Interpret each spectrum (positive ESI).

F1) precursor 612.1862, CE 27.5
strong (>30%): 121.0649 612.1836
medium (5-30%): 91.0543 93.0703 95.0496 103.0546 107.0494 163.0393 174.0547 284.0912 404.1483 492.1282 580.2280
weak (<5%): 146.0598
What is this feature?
Tentative formulas, best first: C34H30NO10+ (score 0.60, explains 92%). If C34H30NO10+: peaks explained: 492.1282 C26H22NO9+, 121.0649 C8H9O+, 93.0703 C7H9+. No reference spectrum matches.

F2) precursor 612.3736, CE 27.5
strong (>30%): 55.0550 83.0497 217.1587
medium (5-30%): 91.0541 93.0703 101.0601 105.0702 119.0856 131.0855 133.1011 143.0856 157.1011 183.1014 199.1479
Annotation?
Fragments: 217.1587 C15H21O+, 83.0497 C5H7O+. Ion formula probably C32H54NO10+. Estimated probability 0.63.

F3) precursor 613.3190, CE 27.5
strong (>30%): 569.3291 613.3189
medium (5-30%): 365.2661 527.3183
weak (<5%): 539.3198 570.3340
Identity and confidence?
Precursor loses CO2 to 569.3291, C3H2O3 to 527.3183. Fragments: 569.3291 C28H50NaO10+, 527.3183 C26H48NaO9+. Ion formula probably C29H50NaO12+. Estimated probability 0.60.

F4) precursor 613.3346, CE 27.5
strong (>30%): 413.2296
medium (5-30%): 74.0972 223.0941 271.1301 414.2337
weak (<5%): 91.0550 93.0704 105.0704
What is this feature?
Tentative formulas, best first: C33H50NaO9+ (score 0.31, explains 77%). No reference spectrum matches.

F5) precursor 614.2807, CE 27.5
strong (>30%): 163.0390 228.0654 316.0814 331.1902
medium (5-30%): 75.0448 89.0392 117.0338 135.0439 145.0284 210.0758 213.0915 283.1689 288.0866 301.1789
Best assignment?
Peaks explained: 331.1902 C20H27O4+, 316.0814 C16H14NO6+. Ion formula probably C29H44NO13+. Estimated probability 0.63.

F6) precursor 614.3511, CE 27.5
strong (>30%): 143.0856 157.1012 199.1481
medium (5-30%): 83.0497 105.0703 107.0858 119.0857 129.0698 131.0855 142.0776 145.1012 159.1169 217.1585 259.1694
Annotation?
Fragments with one fitting formula: 159.1169 C12H15+, 157.1012 C12H13+, 145.1012 C11H13+, 143.0856 C11H11+, 131.0855 C10H11+, 129.0698 C10H9+, 105.0703 C8H9+, 83.0497 C5H7O+. Tentative formulas, best first: C29H53NNaO11+ (score 0.09, explains 93%). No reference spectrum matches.

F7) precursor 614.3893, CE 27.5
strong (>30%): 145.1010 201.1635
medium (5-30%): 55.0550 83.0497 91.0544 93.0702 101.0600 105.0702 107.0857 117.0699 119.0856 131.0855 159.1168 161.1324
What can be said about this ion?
Tentative formulas, best first: C32H56NO10+ (score 0.71, explains 93%). If C32H56NO10+: fragment formulas: 201.1635 C15H21+, 159.1168 C12H15+, 145.1010 C11H13+, 117.0699 C9H9+, 105.0702 C8H9+, 83.0497 C5H7O+. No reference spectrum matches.

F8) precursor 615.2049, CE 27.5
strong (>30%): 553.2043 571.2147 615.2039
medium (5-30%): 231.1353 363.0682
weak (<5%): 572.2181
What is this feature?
Precursor loses CO2 to 571.2147. Main product ions: 571.2147 C28H36NaO11+, 553.2043 C28H34NaO10+. C29H36NaO13+; most likely C29H36O13 as [M+Na]+. No structure assigned. Estimated probability 0.79.

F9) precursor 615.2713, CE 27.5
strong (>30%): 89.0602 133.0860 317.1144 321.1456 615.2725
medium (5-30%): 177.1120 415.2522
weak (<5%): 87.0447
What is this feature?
Fragments with one fitting formula: 133.0860 C6H13O3+, 89.0602 C4H9O2+. No formula scored well. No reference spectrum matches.

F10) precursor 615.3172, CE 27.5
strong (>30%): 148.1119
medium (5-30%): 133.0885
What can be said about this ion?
Ion formula probably C35H43N4O6+. Estimated probability 0.73.

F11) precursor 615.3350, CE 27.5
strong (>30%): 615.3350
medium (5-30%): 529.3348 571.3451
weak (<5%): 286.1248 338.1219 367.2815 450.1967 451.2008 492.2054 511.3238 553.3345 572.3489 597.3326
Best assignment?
Precursor loses CO2 to 571.3451, C3H2O3 to 529.3348. No formula scored well. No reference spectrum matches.

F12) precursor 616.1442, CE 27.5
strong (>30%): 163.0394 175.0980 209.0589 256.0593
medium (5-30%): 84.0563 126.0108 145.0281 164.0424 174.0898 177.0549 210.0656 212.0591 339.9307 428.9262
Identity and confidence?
No formula scored well. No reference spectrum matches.

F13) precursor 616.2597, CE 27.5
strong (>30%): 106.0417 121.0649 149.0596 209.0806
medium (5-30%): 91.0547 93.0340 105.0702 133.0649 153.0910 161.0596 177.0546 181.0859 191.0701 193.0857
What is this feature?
Tentatively COc1cc(C=CCO)cc(OC)c1OC(CO)C(O)c1cc(OC)c(OC2OC(CO)C(O)C(O)C2O)c(OC)c1 or a related isomer (C28H38O14, [M+NH4]+). Estimated probability 0.52.

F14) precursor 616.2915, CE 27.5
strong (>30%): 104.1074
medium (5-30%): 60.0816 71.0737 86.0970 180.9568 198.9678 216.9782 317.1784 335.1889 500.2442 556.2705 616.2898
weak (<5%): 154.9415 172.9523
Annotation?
Precursor loses C2H4O2 to 556.2705. Fragments with one fitting formula: 104.1074 C5H14NO+, 86.0970 C5H12N+. No formula scored well. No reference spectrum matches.

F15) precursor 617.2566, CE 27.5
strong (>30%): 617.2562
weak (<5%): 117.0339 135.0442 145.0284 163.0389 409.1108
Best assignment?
Main product ions: 409.1108 C17H22NaO10+, 163.0389 C9H7O3+, 145.0284 C9H5O2+. C30H42NaO12+; most likely C30H42O12 as [M+Na]+. No structure assigned. Estimated probability 0.78.

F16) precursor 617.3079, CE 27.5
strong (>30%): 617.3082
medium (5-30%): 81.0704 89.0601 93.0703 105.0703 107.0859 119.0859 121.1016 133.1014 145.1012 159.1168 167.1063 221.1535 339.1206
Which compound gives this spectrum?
Fragments with one fitting formula: 159.1168 C12H15+, 145.1012 C11H13+, 133.1014 C10H13+, 121.1016 C9H13+, 119.0859 C9H11+, 105.0703 C8H9+, 93.0703 C7H9+, 89.0601 C4H9O2+. No formula scored well. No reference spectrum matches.

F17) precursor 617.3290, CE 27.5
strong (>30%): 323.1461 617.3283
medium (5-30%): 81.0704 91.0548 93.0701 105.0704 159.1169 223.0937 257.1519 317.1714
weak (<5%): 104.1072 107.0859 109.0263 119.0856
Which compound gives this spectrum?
Fragments with one fitting formula: 159.1169 C12H15+, 105.0704 C8H9+, 93.0701 C7H9+, 91.0548 C7H7+, 81.0704 C6H9+. No formula scored well. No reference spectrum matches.

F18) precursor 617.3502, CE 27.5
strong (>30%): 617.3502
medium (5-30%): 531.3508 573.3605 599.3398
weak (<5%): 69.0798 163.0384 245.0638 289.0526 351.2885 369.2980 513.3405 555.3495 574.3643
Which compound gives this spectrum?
Precursor loses H2O to 599.3398, CO2 to 573.3605, C3H2O3 to 531.3508. Assigned ions: 599.3398 C29H52NaO11+, 573.3605 C28H54NaO10+, 555.3495 C28H52NaO9+, 531.3508 C26H52NaO9+, 513.3405 C26H50NaO8+, 369.2980 C20H42NaO4+. C29H54NaO12+; most likely C29H54O12 as [M+Na]+. No structure assigned. Estimated probability 0.80.

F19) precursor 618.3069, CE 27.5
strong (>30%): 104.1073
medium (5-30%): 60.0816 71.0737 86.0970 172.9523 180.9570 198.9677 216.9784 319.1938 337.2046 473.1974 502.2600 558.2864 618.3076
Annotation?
Precursor loses C2H4O2 to 558.2864. Fragments with one fitting formula: 104.1073 C5H14NO+, 86.0970 C5H12N+. No formula scored well. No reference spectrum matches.

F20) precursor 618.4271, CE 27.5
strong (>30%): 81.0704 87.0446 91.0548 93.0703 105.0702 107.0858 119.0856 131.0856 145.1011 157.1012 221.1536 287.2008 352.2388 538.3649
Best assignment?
Fragments with one fitting formula: 157.1012 C12H13+, 145.1011 C11H13+, 131.0856 C10H11+, 119.0856 C9H11+, 105.0702 C8H9+, 93.0703 C7H9+, 87.0446 C4H7O2+, 81.0704 C6H9+. No formula scored well. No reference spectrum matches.

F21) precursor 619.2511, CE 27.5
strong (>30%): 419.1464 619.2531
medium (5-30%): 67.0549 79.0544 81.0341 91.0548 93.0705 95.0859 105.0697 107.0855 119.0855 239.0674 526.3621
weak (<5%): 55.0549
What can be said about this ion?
Fragments with one fitting formula: 119.0855 C9H11+, 107.0855 C8H11+, 105.0697 C8H9+, 95.0859 C7H11+, 93.0705 C7H9+, 91.0548 C7H7+, 81.0341 C5H5O+, 79.0544 C6H7+. Tentative formulas, best first: C33H40NaO10+ (score 0.26, explains 68%). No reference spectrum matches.

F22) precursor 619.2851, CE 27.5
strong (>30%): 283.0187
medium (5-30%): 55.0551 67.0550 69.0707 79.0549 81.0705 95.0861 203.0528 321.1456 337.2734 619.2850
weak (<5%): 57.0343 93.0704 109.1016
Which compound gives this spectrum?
Fragments: 337.2734 C21H37O3+, 283.0187 C6H13NaO9P+, 81.0705 C6H9+, 67.0550 C5H7+. Probably LPI 18:2, C27H49O12P, as [M+Na]+. Estimated probability 0.90.

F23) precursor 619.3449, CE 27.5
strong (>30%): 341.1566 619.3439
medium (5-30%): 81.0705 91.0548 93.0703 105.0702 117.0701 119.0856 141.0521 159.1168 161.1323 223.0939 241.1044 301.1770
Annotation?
Main product ions: 341.1566 C15H26NaO7+, 241.1044 C10H18NaO5+. Ion formula probably C32H52NaO10+. Estimated probability 0.58.

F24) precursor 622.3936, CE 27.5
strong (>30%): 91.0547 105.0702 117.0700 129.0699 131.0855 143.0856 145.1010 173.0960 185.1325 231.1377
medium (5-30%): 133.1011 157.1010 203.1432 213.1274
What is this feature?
Fragments with one fitting formula: 157.1010 C12H13+, 145.1010 C11H13+, 143.0856 C11H11+, 131.0855 C10H11+, 129.0699 C10H9+, 117.0700 C9H9+, 105.0702 C8H9+, 91.0547 C7H7+. Tentative formulas, best first: C34H56NO9+ (score 0.28, explains 96%). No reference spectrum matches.

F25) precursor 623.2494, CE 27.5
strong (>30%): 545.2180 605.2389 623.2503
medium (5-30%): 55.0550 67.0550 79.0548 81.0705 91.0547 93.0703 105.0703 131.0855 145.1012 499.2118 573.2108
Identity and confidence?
Precursor loses H2O to 605.2389. Tentative formulas, best first: C34H39O11+ (score 0.80, explains 86%); C35H35N4O7+ (score 0.19, explains 81%). Top candidate: [M+H]+ of C34H38O11. If C34H39O11+: peaks explained: 605.2389 C34H37O10+, 545.2180 C32H33O8+. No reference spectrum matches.

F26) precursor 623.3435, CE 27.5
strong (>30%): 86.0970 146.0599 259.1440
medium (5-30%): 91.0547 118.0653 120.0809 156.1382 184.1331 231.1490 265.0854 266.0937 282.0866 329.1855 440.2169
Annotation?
Fragments with one fitting formula: 156.1382 C9H18NO+, 146.0599 C9H8NO+, 120.0809 C8H10N+, 118.0653 C8H8N+, 91.0547 C7H7+, 86.0970 C5H12N+. No formula scored well. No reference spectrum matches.

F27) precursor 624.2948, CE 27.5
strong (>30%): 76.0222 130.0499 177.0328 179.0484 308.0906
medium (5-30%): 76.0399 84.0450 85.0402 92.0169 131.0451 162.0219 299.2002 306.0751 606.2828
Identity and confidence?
Assigned ions: 308.0906 C10H18N3O6S+, 306.0751 C10H16N3O6S+, 130.0499 C5H8NO3+, 85.0402 C3H5N2O+, 84.0450 C4H6NO+, 76.0222 C2H6NS+. C30H46N3O9S+; most likely C30H45N3O9S as [M+H]+. No structure assigned. Class: Carboxylic acids and derivatives. Estimated probability 0.81.
Chance of each structure: 15-deoxy-goyazensolide, CCCCCC=CC=C1C(=O)CC(SCC(NC(=O)CCC(N)C(=O)O)C(=O)NCC(=O)O)C1CC=CCCCC(=O)O as [M+H]+, p=15%; prostaglandin A2-S-(R)-glutathione, CCCCCC(O)C=CC1C(SCC(NC(=O)CCC(N)C(=O)O)C(=O)NCC(=O)O)CC(=O)C1CC=CCCCC(=O)O as [M+H-H2O]+, p=4%; CCC=CCC=CCC=CC=CC=CC(SCC(NC(=O)C(N)CCC(=O)O)C(=O)NCC(=O)O)C(O)CCCC(=O)O as [M+H]+, p=3%; other, p=78%

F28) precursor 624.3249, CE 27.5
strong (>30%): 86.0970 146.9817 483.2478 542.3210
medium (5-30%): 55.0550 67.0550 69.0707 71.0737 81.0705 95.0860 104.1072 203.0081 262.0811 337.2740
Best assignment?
Fragments with one fitting formula: 104.1072 C5H14NO+, 95.0860 C7H11+, 86.0970 C5H12N+. No formula scored well. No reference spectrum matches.

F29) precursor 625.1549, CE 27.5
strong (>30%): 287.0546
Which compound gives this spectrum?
Tentatively COc1cc(C=CC(=O)OCC2OC(Oc3cc(O)c4c(=O)cc(-c5ccc(O)c(O)c5)oc4c3)C(O)C(O)C2O)ccc1O or a related isomer (C31H28O14, [M+H]+). Class: Flavonoids. Estimated probability 0.52.
Chance of each structure for C31H28O14 [M+H]+: COc1cc(C=CC(=O)OCC2OC(Oc3cc(O)c4c(=O)cc(-c5ccc(O)c(O)c5)oc4c3)C(O)C(O)C2O)ccc1O, p=10%; other, p=90%
